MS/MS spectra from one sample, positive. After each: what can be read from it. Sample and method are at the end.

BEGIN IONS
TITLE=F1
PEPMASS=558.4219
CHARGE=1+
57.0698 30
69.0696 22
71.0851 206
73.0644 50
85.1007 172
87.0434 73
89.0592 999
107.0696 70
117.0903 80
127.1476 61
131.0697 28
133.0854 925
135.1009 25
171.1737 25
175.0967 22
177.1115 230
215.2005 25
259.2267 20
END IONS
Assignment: [M+NH4]+ of C27H56O10; best candidate, uncertain: CCCCCCCCCOCCOCCOCCOCCOCCOCCOCCOCCOCCO. Class: Organooxygen compounds. (p = 0.54). It comes off at 544 s.
Assigned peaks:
71.0851 C5H11+
73.0644 C4H9O+
85.1007 C6H13+
87.0434 C4H7O2+
89.0592 C4H9O2+
107.0696 C4H11O3+
117.0903 C6H13O2+
127.1476 C9H19+
133.0854 C6H13O3+
177.1115 C8H17O4+
Ranked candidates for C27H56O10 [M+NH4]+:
CCCCCCCCCOCCOCCOCCOCCOCCOCCOCCOCCOCCO: 0.54
none of these: 0.46

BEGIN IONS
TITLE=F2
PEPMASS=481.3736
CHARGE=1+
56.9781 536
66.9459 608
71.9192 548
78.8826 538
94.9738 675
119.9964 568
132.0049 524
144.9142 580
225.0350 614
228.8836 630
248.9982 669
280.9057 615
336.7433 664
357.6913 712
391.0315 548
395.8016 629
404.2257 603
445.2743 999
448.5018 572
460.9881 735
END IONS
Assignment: The ion is C25H53O8+. This scan alone may not settle the call. It comes off at 571 s.

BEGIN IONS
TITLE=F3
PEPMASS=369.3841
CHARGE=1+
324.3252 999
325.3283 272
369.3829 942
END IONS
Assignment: Likely Stearamidopropyl dimethylamine, CCCCCCCCCCCCCCCCCC(=O)NCCCN(C)C or a close isomer (C23H48N2O, [M+H]+). Class: Fatty Acyls. (p = 0.80). It comes off at 570 s.
Assigned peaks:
324.3252 C21H42NO+ (loss of C2H7N)
369.3829 precursor
Ranked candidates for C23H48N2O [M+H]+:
Stearamidopropyl dimethylamine, CCCCCCCCCCCCCCCCCC(=O)NCCCN(C)C: 0.80
none of these: 0.20

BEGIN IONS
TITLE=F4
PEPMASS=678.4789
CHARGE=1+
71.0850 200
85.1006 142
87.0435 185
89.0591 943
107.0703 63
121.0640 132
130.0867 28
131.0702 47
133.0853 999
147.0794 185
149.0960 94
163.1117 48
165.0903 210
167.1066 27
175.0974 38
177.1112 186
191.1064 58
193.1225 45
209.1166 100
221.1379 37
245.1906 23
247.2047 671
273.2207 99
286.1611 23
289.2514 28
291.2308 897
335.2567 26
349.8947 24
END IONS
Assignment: Tentatively CCCCCCCCCc1ccc(OCCOCCOCCOCCOCCOCCOCCOCCOCCOCCO)cc1 or a related isomer (C35H64O11, [M+NH4]+). (p = 0.52). It comes off at 591 s.
Assigned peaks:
71.0850 C5H11+
85.1006 C6H13+
87.0435 C4H7O2+
89.0591 C4H9O2+
107.0703 C4H11O3+
121.0640 C8H9O+
131.0702 C6H11O3+
133.0853 C6H13O3+
147.0794 C10H11O+
149.0960 C10H13O+
163.1117 C11H15O+
165.0903 C10H13O2+
177.1112 C8H17O4+
191.1064 C12H15O2+
209.1166 C12H17O3+
247.2047 C17H27O+
273.2207 C19H29O+
291.2308 C19H31O2+
Ranked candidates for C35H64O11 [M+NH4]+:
CCCCCCCCCc1ccc(OCCOCCOCCOCCOCCOCCOCCOCCOCCOCCO)cc1: 0.18
CCCCCCC(C)(C)c1ccc(OCCOCCOCCOCCOCCOCCOCCOCCOCCOCCO)cc1: 0.14
CC(C)CC(C)CC(C)c1ccc(OCCOCCOCCOCCOCCOCCOCCOCCOCCOCCO)cc1: 0.06
none of these: 0.62

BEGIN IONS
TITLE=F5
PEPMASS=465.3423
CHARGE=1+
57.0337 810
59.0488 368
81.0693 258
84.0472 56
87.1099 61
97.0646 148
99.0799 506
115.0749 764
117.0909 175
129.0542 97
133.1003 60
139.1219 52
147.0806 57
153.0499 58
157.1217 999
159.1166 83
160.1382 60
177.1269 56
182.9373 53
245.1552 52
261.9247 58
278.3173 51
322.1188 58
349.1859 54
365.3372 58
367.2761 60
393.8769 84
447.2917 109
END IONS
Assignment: C24H49O8+; most likely C24H48O8 as [M+H]+. No structure assigned. (p = 0.85). It comes off at 527 s.
Assigned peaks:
57.0337 C3H5O+
59.0488 C3H7O+
81.0693 C6H9+
97.0646 C6H9O+
99.0799 C6H11O+
115.0749 C6H11O2+
117.0909 C6H13O2+
129.0542 C6H9O3+
133.1003 C10H13+
147.0806 C10H11O+
157.1217 C9H17O2+
159.1166 C12H15+
177.1269 C12H17O+
Ranked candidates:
C=CCOCC(C)OCC(C)OCC(C)OCC(C)OCC(C)OCC(C)OCC(C)O as [M+H]+ (in silico): 0.16
PPG (8), CC(O)COC(C)COC(C)COC(C)COC(C)COC(C)COC(C)COC(C)CO as [M+H-H2O]+: 0.10
none of these: 0.74

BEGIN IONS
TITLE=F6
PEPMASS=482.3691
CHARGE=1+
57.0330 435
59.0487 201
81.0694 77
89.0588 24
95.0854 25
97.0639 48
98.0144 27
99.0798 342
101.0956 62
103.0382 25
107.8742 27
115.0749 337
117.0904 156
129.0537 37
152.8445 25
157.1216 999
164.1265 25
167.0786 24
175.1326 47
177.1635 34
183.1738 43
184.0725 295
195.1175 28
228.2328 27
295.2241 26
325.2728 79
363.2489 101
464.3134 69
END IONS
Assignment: C24H52NO8+; most likely C24H48O8 as [M+NH4]+. No structure assigned. Class: Organooxygen compounds. (p = 0.70). It comes off at 528 s.
Assigned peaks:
57.0330 C3H5O+
59.0487 C3H7O+
81.0694 C6H9+
97.0639 C6H9O+
99.0798 C6H11O+
101.0956 C6H13O+
115.0749 C6H11O2+
117.0904 C6H13O2+
157.1216 C9H17O2+
175.1326 C9H19O3+
183.1738 C12H23O+
184.0725 C9H12O4+•
Ranked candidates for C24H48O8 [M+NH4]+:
C=CCOCC(C)OCC(C)OCC(C)OCC(C)OCC(C)OCC(C)OCC(C)O (in silico): 0.15
C=CCOC(C)COC(C)COC(C)COC(C)COC(C)COC(C)COC(C)CO (in silico): 0.03
none of these: 0.82

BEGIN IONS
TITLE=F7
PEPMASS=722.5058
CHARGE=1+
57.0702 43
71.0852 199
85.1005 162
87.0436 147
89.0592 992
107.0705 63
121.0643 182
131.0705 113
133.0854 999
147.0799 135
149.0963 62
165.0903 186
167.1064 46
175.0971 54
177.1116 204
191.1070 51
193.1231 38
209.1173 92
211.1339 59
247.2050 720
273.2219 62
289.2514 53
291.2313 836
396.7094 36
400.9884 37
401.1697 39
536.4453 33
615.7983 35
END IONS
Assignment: Tentatively CCCCCCCCCc1ccc(OCCOCCOCCOCCOCCOCCOCCOCCOCCOCCOCCO)cc1 or a related isomer (C37H68O12, [M+NH4]+). (p = 0.52). It comes off at 590 s.
Assigned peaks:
57.0702 C4H9+
71.0852 C5H11+
85.1005 C6H13+
87.0436 C4H7O2+
89.0592 C4H9O2+
107.0705 C4H11O3+
121.0643 C8H9O+
131.0705 C6H11O3+
133.0854 C6H13O3+
147.0799 C10H11O+
149.0963 C10H13O+
165.0903 C10H13O2+
167.1064 C10H15O2+
177.1116 C8H17O4+
209.1173 C12H17O3+
247.2050 C17H27O+
289.2514 C20H33O+
291.2313 C19H31O2+
Ranked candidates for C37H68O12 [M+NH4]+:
CCCCCCCCCc1ccc(OCCOCCOCCOCCOCCOCCOCCOCCOCCOCCOCCO)cc1: 0.37
CCCCCCC(C)(C)c1ccc(OCCOCCOCCOCCOCCOCCOCCOCCOCCOCCOCCO)cc1: 0.11
CCC(C)CCC(CC)c1ccc(OCCOCCOCCOCCOCCOCCOCCOCCOCCOCCOCCO)cc1: 0.06
none of these: 0.46

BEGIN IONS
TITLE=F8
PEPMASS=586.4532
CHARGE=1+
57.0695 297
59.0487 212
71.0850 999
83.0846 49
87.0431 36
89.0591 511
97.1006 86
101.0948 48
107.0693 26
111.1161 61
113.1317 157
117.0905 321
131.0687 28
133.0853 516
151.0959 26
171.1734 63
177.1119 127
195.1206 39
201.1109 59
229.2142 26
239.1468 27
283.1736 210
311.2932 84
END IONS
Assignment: Tentatively CCCCCCCCCCCOCCOCCOCCOCCOCCOCCOCCOCCOCCO or a related isomer (C29H60O10, [M+NH4]+). (p = 0.51). It comes off at 582 s.
Assigned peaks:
57.0695 C4H9+
59.0487 C3H7O+
71.0850 C5H11+
83.0846 C6H11+
89.0591 C4H9O2+
97.1006 C7H13+
101.0948 C6H13O+
111.1161 C8H15+
113.1317 C8H17+
117.0905 C6H13O2+
133.0853 C6H13O3+
171.1734 C11H23O+
177.1119 C8H17O4+
201.1109 C10H17O4+
283.1736 C12H27O7+
311.2932 C20H39O2+

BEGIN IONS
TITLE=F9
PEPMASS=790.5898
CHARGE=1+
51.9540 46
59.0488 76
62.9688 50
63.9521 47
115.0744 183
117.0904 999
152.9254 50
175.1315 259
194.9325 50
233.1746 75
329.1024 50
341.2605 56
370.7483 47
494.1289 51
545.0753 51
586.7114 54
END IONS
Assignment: Likely CC(O)COC(C)COC(C)COC(C)COC(C)COC(C)COC(C)COC(C)COC(C)COC(C)COC(C)COC(C)COC(C)CO (C39H80O14, [M+NH4]+). (p = 0.72). It comes off at 557 s.
Assigned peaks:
59.0488 C3H7O+
115.0744 C6H11O2+
117.0904 C6H13O2+
175.1315 C9H19O3+
233.1746 C12H25O4+
Ranked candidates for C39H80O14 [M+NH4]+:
CC(O)COC(C)COC(C)COC(C)COC(C)COC(C)COC(C)COC(C)COC(C)COC(C)COC(C)COC(C)COC(C)CO: 0.72
none of these: 0.28

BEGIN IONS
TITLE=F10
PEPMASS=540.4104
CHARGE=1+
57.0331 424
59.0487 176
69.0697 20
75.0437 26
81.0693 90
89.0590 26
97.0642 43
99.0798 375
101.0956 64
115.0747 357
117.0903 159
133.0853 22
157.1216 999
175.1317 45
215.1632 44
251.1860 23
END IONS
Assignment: C27H58NO9+; most likely C27H54O9 as [M+NH4]+. No structure assigned. (p = 0.89). It comes off at 550 s.
Assigned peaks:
57.0331 C3H5O+
59.0487 C3H7O+
81.0693 C6H9+
97.0642 C6H9O+
99.0798 C6H11O+
101.0956 C6H13O+
115.0747 C6H11O2+
117.0903 C6H13O2+
157.1216 C9H17O2+
175.1317 C9H19O3+
215.1632 C12H23O3+
Ranked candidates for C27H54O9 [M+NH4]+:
C=CCOCC(C)OCC(C)OCC(C)OCC(C)OCC(C)OCC(C)OCC(C)OCC(C)O (in silico): 0.19
C=CCOC(C)COC(C)COC(C)COC(C)COC(C)COC(C)COC(C)COC(C)CO (in silico): 0.03
none of these: 0.78

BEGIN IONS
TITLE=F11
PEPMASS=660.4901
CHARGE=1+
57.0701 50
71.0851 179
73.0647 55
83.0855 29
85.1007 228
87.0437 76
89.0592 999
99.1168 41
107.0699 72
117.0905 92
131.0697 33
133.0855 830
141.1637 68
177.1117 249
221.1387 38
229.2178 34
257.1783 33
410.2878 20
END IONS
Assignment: Tentatively CCCCCCCCCCOCCOCCOCCOCCOCCOCCOCCOCCOCCOCCOCCO or a related isomer (C32H66O12, [M+NH4]+). (p = 0.61). It comes off at 565 s.
Assigned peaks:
57.0701 C4H9+
71.0851 C5H11+
73.0647 C4H9O+
85.1007 C6H13+
87.0437 C4H7O2+
89.0592 C4H9O2+
99.1168 C7H15+
107.0699 C4H11O3+
117.0905 C6H13O2+
133.0855 C6H13O3+
141.1637 C10H21+
177.1117 C8H17O4+
Ranked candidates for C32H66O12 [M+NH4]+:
CCCCCCCCCCOCCOCCOCCOCCOCCOCCOCCOCCOCCOCCOCCO: 0.61
none of these: 0.39

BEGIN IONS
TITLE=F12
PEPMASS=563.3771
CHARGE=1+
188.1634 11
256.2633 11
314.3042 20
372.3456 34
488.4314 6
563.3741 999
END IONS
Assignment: The ion is C27H56NaO10+. This ion alone may not settle the call. It comes off at 544 s.

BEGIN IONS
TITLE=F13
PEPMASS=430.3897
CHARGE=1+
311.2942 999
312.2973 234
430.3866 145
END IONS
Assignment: Tentatively bis(2-hydroxyethyl)-methyl-(2-octadecanoyloxyethyl)azanium, CCCCCCCCCCCCCCCCCC(=O)OCC[N+](C)(CCO)CCO or a related isomer (C25H52NO4, [M]+). (p = 0.62). It comes off at 576 s.
Assigned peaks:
311.2942 C20H39O2+
430.3866 precursor
Ranked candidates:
bis(2-hydroxyethyl)-methyl-(2-octadecanoyloxyethyl)azanium, CCCCCCCCCCCCCCCCCC(=O)OCC[N+](C)(CCO)CCO as [M]+: 0.62
2-(2-prop-2-enoxyethoxy)ethyl octadecanoate, C=CCOCCOCCOC(=O)CCCCCCCCCCCCCCCCC as [M+NH4]+: 0.04
2-[2-[2-(methylamino)ethoxy]ethoxy]ethyl octadecanoate, CCCCCCCCCCCCCCCCCC(=O)OCCOCCOCCNC as [M+H]+: 0.03
none of these: 0.31

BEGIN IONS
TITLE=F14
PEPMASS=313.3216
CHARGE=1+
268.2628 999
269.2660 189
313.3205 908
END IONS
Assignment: Likely N-[3-(dimethylamino)propyl]tetradecanamide, CCCCCCCCCCCCCC(=O)NCCCN(C)C or a close isomer (C19H40N2O, [M+H]+). Class: Fatty Acyls. (p = 0.81). It comes off at 527 s.
Assigned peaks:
268.2628 C17H34NO+ (loss of C2H7N)
313.3205 precursor
Ranked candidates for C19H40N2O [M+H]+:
N-[3-(dimethylamino)propyl]tetradecanamide, CCCCCCCCCCCCCC(=O)NCCCN(C)C: 0.81
none of these: 0.19

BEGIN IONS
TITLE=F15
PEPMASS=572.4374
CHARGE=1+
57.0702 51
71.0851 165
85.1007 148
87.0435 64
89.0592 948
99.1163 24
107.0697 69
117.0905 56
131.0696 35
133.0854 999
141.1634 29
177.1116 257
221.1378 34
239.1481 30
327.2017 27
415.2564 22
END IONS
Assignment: Tentatively CCCCCCCCCCOCCOCCOCCOCCOCCOCCOCCOCCOCCO or a related isomer (C28H58O10, [M+NH4]+). (p = 0.53). It comes off at 563 s.
Assigned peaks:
57.0702 C4H9+
71.0851 C5H11+
85.1007 C6H13+
87.0435 C4H7O2+
89.0592 C4H9O2+
107.0697 C4H11O3+
117.0905 C6H13O2+
133.0854 C6H13O3+
177.1116 C8H17O4+
Ranked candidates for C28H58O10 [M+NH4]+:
CCCCCCCCCCOCCOCCOCCOCCOCCOCCOCCOCCOCCO: 0.53
CC(C)CCCCCCCOCCOCCOCCOCCOCCOCCOCCOCCOCCO: 0.04
none of these: 0.43

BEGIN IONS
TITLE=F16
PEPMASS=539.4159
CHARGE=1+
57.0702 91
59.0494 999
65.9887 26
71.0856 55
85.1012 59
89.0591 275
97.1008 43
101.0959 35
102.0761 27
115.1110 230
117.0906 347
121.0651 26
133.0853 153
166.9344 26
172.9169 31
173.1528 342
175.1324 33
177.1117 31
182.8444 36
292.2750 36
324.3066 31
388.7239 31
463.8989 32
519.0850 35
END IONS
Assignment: C28H59O9+; most likely C28H58O9 as [M+H]+. No structure assigned. (p = 0.89). It comes off at 587 s.
Assigned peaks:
57.0702 C4H9+
59.0494 C3H7O+
71.0856 C5H11+
85.1012 C6H13+
89.0591 C4H9O2+
97.1008 C7H13+
115.1110 C7H15O+
117.0906 C6H13O2+
133.0853 C6H13O3+
173.1528 C10H21O2+

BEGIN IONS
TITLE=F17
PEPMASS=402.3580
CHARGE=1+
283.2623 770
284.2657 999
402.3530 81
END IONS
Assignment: The ion is C23H48NO4+. This scan alone may not settle the call. Much of the strong signal is not assigned to this ion. It comes off at 558 s.

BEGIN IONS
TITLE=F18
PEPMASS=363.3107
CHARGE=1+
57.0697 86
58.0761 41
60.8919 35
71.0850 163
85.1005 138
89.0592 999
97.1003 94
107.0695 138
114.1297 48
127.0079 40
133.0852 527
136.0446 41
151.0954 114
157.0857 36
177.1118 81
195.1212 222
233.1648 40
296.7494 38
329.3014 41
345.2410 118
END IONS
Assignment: Tentatively 3,6,9,12-Tetraoxatetracosan-1-ol, CCCCCCCCCCCCOCCOCCOCCOCCO or a related isomer (C20H42O5, [M+H]+). (p = 0.65). It comes off at 554 s.
Assigned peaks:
57.0697 C4H9+
71.0850 C5H11+
85.1005 C6H13+
97.1003 C7H13+
107.0695 C4H11O3+
151.0954 C6H15O4+
195.1212 C8H19O5+
Ranked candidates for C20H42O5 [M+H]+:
3,6,9,12-Tetraoxatetracosan-1-ol, CCCCCCCCCCCCOCCOCCOCCOCCO: 0.65
none of these: 0.35

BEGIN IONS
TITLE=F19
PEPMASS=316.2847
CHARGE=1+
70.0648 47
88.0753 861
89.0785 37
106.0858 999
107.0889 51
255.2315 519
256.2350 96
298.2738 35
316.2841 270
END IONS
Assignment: Likely N,N-bis(2-hydroxyethyl)tetradecanamide, CCCCCCCCCCCCCC(=O)N(CCO)CCO or a close isomer (C18H37NO3, [M+H]+). Class: Fatty Acyls. (p = 0.73). It comes off at 565 s.
Assigned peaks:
70.0648 C4H8N+
88.0753 C4H10NO+
106.0858 C4H12NO2+
255.2315 C16H31O2+ (loss of C2H7NO)
316.2841 precursor
Ranked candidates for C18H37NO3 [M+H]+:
N,N-bis(2-hydroxyethyl)tetradecanamide, CCCCCCCCCCCCCC(=O)N(CCO)CCO: 0.73
none of these: 0.27

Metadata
Source given for the study: environmental samples
MS platform: LTQ Orbitrap Elite
Material: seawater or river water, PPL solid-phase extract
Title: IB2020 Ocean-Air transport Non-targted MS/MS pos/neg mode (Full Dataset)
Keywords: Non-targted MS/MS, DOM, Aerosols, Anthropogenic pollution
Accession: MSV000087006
